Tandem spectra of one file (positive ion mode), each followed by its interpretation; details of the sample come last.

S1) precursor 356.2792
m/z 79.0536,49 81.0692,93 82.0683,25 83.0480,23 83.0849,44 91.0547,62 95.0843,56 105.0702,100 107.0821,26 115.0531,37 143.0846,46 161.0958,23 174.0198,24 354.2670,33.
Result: Ion formula probably C20H38NO4+. Observed at 232 s.
Annotated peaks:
  161.0958: C11H13O+
  143.0846: C11H11+
  115.0531: C9H7+
  105.0702: C8H9+
  95.0843: C7H11+
  91.0547: C7H7+
  83.0849: C6H11+
  83.0480: C5H7O+
  81.0692: C6H9+
  79.0536: C6H7+

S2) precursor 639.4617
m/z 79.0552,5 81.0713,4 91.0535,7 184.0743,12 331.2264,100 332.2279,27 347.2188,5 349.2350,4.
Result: Ion formula probably C38H64NaO6+. Observed at 244 s.
Annotated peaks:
  81.0713: C6H9+
  79.0552: C6H7+

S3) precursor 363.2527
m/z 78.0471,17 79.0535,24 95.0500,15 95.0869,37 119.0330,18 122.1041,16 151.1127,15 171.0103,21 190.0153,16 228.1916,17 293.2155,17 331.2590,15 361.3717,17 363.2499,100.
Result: Ion formula probably C22H35O4+. Observed at 244 s.

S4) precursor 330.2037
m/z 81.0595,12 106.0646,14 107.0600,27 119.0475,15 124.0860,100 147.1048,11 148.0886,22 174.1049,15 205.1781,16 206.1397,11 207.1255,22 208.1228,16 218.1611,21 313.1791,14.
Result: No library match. Formula candidates: C15H28N3O5+ (score 0.44, explains 78%). Losses from the precursor: NH3 to 313.1791. Observed at 358 s.

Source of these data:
Organism or sample type: Mus musculus
Mass spectrometer: maXis
Material: heart tissue
Health: uninfected control
Study: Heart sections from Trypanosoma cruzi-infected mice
